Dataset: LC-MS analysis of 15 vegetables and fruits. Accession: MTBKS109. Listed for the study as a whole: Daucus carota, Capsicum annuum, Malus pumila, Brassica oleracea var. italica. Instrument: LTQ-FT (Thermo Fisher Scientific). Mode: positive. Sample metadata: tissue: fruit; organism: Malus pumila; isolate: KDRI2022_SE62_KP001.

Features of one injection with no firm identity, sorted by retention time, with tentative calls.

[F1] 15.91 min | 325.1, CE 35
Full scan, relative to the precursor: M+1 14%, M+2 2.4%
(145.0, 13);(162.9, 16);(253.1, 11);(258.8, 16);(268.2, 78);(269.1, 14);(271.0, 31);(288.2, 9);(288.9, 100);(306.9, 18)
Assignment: Best ion formula, uncertain: C12H21O10+. The call may need more than this one scan.

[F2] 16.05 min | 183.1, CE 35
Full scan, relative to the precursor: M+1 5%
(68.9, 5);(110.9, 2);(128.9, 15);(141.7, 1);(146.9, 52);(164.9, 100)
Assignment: Best ion formula, uncertain: C6H15O6+. The call may need more than this one scan.

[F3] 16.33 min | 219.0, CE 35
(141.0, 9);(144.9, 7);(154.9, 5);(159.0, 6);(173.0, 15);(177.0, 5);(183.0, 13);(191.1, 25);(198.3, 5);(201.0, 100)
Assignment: Best ion formula, uncertain: C6H12KO6+. The call may need more than this one scan.

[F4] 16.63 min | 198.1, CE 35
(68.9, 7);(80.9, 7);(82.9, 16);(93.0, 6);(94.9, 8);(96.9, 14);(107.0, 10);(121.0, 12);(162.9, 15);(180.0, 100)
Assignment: Best ion formula, uncertain: C6H16NO6+. The call may need more than this one scan.

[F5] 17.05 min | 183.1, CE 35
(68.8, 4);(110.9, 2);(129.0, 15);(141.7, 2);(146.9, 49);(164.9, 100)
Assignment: Best ion formula, uncertain: C6H15O6+. The call may need more than this one scan.

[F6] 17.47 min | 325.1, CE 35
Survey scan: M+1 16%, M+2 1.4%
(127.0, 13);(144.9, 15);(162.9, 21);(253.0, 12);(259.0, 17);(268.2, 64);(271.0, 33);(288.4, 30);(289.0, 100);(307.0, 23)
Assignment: Best ion formula, uncertain: C12H21O10+. The call may need more than this one scan.

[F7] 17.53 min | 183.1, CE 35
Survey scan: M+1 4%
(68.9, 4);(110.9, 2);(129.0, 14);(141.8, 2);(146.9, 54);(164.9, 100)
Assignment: Best ion formula, uncertain: C6H15O6+. The call may need more than this one scan.

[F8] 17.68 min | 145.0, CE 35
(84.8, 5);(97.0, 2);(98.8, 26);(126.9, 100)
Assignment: Best ion formula, uncertain: C6H9O4+. The call may need more than this one scan.

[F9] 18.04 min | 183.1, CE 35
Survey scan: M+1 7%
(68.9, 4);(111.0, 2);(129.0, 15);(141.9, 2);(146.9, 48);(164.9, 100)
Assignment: Best ion formula, uncertain: C6H15O6+. The call may need more than this one scan.

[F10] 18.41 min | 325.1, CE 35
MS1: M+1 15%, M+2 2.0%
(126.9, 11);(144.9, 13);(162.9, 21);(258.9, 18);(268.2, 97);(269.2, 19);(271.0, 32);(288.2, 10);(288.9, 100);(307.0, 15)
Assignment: Best ion formula, uncertain: C12H21O10+. The call may need more than this one scan.

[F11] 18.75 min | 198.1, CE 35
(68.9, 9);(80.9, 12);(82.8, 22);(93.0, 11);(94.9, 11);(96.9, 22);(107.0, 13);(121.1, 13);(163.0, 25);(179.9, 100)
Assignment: Best ion formula, uncertain: C6H16NO6+. The call may need more than this one scan.

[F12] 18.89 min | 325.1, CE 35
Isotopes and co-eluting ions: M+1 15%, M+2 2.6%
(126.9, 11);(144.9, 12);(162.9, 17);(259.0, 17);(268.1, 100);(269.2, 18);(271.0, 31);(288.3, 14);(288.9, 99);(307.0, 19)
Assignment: Best ion formula, uncertain: C12H21O10+. The call may need more than this one scan.

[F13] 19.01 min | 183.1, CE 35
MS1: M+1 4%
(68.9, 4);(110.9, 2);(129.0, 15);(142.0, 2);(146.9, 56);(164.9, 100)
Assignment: Best ion formula, uncertain: C6H15O6+. The call may need more than this one scan.

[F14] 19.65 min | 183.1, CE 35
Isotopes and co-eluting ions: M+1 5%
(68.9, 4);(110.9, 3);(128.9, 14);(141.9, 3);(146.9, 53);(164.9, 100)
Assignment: Best ion formula, uncertain: C6H15O6+. The call may need more than this one scan.

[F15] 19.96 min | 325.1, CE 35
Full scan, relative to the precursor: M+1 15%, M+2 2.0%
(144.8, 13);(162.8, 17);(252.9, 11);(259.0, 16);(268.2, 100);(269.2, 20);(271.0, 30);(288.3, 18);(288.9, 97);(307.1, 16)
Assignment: Best ion formula, uncertain: C12H21O10+. The call may need more than this one scan.

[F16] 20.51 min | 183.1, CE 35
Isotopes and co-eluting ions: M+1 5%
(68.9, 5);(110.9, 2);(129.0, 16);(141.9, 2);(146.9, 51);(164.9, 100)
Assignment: Best ion formula, uncertain: C6H15O6+. The call may need more than this one scan.

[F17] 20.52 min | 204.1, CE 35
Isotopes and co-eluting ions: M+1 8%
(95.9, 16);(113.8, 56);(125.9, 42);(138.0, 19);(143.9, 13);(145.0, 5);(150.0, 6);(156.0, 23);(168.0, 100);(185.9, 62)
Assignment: Best ion formula, uncertain: C8H14NO5+. The call may need more than this one scan.

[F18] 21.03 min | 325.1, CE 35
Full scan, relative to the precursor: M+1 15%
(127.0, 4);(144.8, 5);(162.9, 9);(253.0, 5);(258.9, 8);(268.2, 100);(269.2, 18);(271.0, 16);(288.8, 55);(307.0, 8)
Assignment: Best ion formula, uncertain: C12H21O10+. The call may need more than this one scan.

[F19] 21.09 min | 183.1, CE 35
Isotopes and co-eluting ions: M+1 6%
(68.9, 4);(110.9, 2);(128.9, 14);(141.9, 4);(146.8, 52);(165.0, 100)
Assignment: Best ion formula, uncertain: C6H15O6+. The call may need more than this one scan.

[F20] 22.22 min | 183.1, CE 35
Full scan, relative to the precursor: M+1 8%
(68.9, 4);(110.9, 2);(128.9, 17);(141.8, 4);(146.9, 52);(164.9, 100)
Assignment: Best ion formula, uncertain: C6H15O6+. The call may need more than this one scan.

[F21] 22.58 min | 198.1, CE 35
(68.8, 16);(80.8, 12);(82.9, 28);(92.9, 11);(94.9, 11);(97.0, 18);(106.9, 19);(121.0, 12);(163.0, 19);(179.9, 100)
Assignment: Best ion formula, uncertain: C6H16NO6+. The call may need more than this one scan.

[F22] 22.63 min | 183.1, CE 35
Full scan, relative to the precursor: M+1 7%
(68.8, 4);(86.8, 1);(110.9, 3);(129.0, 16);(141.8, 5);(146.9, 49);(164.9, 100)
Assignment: Best ion formula, uncertain: C6H15O6+. The call may need more than this one scan.

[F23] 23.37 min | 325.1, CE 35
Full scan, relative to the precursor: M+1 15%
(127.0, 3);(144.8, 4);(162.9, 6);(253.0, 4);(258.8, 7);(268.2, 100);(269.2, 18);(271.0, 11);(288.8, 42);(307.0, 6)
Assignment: Best ion formula, uncertain: C12H21O10+. The call may need more than this one scan.

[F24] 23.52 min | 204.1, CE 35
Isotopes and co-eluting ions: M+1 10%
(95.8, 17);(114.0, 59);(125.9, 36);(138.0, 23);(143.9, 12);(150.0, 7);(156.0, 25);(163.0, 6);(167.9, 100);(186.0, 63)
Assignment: Best ion formula, uncertain: C8H14NO5+. The call may need more than this one scan.

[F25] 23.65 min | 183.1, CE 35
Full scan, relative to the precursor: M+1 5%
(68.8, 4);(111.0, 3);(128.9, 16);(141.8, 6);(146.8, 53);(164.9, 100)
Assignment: Best ion formula, uncertain: C6H15O6+. The call may need more than this one scan.

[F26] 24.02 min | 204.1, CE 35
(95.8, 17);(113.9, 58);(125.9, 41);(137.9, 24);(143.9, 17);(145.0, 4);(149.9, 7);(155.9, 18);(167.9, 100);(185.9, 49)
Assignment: Best ion formula, uncertain: C8H14NO5+. The call may need more than this one scan.

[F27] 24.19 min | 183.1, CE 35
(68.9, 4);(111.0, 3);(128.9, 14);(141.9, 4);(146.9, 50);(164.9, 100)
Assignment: Best ion formula, uncertain: C6H15O6+. The call may need more than this one scan.

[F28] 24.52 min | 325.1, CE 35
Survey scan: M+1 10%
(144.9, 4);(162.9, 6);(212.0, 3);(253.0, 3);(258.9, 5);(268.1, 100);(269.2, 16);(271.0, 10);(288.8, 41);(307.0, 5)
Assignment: Best ion formula, uncertain: C12H21O10+. The call may need more than this one scan.

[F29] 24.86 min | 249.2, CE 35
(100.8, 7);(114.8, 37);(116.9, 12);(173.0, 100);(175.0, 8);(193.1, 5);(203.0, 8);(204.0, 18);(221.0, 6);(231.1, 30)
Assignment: Best ion formula, uncertain: C13H29O4+. The call may need more than this one scan.

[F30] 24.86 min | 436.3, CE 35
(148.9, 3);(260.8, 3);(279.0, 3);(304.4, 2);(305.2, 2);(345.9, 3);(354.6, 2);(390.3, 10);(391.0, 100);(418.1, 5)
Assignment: Best ion formula, uncertain: C26H46NO4+. The call may need more than this one scan.

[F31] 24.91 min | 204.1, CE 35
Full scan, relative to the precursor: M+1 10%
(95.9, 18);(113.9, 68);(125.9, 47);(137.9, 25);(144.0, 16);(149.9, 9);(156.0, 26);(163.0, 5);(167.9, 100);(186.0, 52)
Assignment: Best ion formula, uncertain: C8H14NO5+. The call may need more than this one scan.

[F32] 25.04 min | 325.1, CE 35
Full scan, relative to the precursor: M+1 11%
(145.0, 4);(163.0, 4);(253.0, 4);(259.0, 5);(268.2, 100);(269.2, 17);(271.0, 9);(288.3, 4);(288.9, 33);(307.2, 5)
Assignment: Best ion formula, uncertain: C12H21O10+. The call may need more than this one scan.

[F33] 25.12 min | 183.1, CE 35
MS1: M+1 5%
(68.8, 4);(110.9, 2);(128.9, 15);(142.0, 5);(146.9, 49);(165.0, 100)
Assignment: Best ion formula, uncertain: C6H15O6+. The call may need more than this one scan.

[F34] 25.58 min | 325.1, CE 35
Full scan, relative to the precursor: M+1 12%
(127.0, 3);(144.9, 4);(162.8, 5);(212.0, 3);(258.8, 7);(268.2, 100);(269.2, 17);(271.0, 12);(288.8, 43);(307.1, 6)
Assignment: Best ion formula, uncertain: C12H21O10+. The call may need more than this one scan.
